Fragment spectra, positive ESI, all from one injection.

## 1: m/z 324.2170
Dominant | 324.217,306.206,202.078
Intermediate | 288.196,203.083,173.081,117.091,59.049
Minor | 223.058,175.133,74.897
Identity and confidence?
Mass differences fit H2O to 306.206, 2 H2O to 288.196. Small ions: 173.081 C8H13O4+, 117.091 C6H13O2+, 59.049 C3H7O+. Observed at 5.4 min.

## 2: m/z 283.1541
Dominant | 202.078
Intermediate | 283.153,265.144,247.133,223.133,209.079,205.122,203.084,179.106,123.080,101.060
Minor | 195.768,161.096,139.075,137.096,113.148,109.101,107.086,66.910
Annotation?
Mass differences fit H2O to 265.144, C2H4O2 to 223.133. Small ions: 123.080 C8H11O+, 101.060 C5H9O2+. Observed at 5.4 min.

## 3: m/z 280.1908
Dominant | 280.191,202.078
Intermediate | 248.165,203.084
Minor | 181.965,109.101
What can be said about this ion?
Ion formula C16H26NO3+; adduct and structure open. Another ion of the same compound would help confirm this. Observed at 5.4 min.

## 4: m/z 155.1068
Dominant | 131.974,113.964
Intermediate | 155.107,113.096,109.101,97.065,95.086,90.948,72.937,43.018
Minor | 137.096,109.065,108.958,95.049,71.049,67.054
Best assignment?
Likely formula C9H14O2 ([M+H]+, ion C9H15O2+). Much of the strong signal is not assigned to this ion. Observed at 5.5 min.

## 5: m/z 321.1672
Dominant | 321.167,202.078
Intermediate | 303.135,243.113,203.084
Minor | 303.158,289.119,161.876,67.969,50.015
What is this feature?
Ranked ion formulas (unconfirmed): C22H25S+ 0.17. Observed at 5.6 min.

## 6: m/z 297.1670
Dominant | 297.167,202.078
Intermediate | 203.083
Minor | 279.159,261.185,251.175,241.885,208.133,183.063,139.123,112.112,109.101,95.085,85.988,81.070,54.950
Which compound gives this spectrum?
Ion formula probably C14H26NaO5+. This spectrum alone may not be enough to confirm it. Observed at 5.6 min.

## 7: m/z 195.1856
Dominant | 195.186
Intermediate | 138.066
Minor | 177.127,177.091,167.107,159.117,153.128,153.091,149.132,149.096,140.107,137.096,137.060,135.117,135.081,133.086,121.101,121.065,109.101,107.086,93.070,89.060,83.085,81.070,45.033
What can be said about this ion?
Small ions: 149.132 C11H17+, 135.117 C10H15+, 121.101 C9H13+, 109.101 C8H13+, 107.086 C8H11+, 93.070 C7H9+, 83.085 C6H11+, 81.070 C6H9+. Observed at 5.6 min.

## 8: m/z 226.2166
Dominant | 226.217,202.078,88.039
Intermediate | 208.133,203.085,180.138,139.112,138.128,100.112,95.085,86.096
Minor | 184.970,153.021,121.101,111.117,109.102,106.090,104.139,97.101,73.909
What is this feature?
Ion formula probably C14H28NO+. This spectrum alone may not be enough to confirm it. Observed at 5.7 min.

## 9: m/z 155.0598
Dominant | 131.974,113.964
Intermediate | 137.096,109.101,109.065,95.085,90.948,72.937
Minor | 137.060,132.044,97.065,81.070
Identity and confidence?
Unassigned. Observed at 5.7 min.

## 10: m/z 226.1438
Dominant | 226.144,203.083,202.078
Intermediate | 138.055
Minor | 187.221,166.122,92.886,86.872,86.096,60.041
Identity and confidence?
Ion formula C12H20NO3+; adduct and structure open. Another ion of the same compound would help confirm this. Much of the strong signal is not assigned to this ion. Observed at 5.7 min.

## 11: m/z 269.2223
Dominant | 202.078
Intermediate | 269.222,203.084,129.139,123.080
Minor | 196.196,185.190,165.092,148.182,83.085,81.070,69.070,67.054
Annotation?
Small ions: 129.139 C7H17N2+, 123.080 C8H11O+. Observed at 5.7 min.

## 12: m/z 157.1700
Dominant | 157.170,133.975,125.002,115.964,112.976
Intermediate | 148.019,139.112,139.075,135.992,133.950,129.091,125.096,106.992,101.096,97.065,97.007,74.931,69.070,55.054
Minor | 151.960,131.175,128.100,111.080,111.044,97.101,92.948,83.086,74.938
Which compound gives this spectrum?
Small ions: 97.101 C7H13+, 83.086 C6H11+, 69.070 C5H9+, 55.054 C4H7+. Observed at 5.7 min.

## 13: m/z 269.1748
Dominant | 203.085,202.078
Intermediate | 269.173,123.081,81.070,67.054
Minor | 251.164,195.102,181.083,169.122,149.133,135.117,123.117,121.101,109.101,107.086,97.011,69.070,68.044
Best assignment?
Ion formula probably C15H25O4+. Much of the strong signal is not assigned to this ion. Observed at 5.9 min.

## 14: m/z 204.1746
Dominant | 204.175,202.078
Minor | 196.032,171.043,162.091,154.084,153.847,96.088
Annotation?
Ion formula C14H22N+; adduct and structure open. Another ion of the same compound would help confirm this. Observed at 5.9 min.

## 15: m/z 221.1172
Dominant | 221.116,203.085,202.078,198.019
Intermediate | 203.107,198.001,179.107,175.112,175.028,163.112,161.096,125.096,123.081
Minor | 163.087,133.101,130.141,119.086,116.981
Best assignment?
Likely formula C13H16O3 ([M+H]+, ion C13H17O3+). Much of the strong signal is not assigned to this ion. Observed at 6.0 min.

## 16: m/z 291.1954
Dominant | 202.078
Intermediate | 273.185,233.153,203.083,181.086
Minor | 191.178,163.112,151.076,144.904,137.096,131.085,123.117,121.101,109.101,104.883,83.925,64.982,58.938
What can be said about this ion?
Ion formula probably C18H27O3+. Observed at 6.1 min.

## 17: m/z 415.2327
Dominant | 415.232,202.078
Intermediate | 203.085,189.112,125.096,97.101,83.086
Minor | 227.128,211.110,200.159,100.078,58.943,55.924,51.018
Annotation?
Ranked ion formulas (unconfirmed): C21H35O8+ 0.71. Top candidate: [M+H]+ of C21H34O8. Assuming C21H35O8+: main product ions: 227.128 C12H19O4+, 189.112 C9H17O4+, 125.096 C8H13O+, 97.101 C7H13+, 83.086 C6H11+. Observed at 6.1 min.

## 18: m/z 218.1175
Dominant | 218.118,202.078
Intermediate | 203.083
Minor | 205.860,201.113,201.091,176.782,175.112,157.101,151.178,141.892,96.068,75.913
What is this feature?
Ion formula probably C13H16NO2+. Another ion of the same compound would help confirm this. Observed at 6.2 min.

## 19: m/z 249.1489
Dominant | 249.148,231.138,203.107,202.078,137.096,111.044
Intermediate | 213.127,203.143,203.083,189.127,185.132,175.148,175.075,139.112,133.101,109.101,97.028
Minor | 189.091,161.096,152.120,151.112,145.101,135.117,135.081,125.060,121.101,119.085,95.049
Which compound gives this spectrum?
Likely formula C15H20O3 ([M+H]+, ion C15H21O3+). Observed at 6.5 min.
Assigned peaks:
  249.148 = C15H21O3+ precursor
  231.138 = C15H19O2+ (H2O lost)
  213.127 = C15H17O+ (2 H2O lost)
  203.143 = C14H19O+ (CH2O2 lost)
  203.107 = C13H15O2+ (C2H6O lost)
  189.127 = C13H17O+ (C2H4O2 lost)
  189.091 = C12H13O2+ (C3H8O lost)
  185.132 = C14H17+ (CH2O2 + H2O lost)
  175.148 = C13H19+ (C2H2O3 lost)
  175.075 = C11H11O2+ (C4H10O lost)
  161.096 = C11H13O+ (C4H8O2 lost)
  151.112 = C10H15O+ (C5H6O2 lost)
  145.101 = C11H13+ (C4H8O3 lost)
  139.112 = C9H15O+ (C6H6O2 lost)
  137.096 = C9H13O+ (C6H8O2 lost)
  135.117 = C10H15+ (C5H6O3 lost)
  135.081 = C9H11O+ (C6H10O2 lost)
  133.101 = C10H13+ (C5H8O3 lost)
  125.060 = C7H9O2+ (C8H12O lost)
  121.101 = C9H13+ (C6H8O3 lost)
  119.085 = C9H11+ (C6H10O3 lost)
  111.044 = C6H7O2+ (C9H14O lost)
  109.101 = C8H13+ (C7H8O3 lost)
  97.028 = C5H5O2+ (C10H16O lost)
  95.049 = C6H7O+ (C9H14O2 lost)

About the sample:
Listed for the study as a whole: Synechococcus, environmental samples
Instrument: Orbitrap Exploris 480
Preparation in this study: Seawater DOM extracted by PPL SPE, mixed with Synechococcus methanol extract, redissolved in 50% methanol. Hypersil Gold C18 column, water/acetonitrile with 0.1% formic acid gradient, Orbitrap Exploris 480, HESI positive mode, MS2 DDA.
Study design: An interlaboratory ring trial of LC-MS/MS on dissolved organic matter (DOM) from seawater mixed with a Synechococcus algal extract at defined proportions. The design compares sample mixes of marine DOM and algal extract, with blanks and QC mixes, to test reproducibility across laboratories.
Method: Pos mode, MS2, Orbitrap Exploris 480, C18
Material: algal extract only
Dataset: DOM Interlab Ring Trial LCMS - Lab 26
Keywords: LCMS, DOM, Algal, Interlab
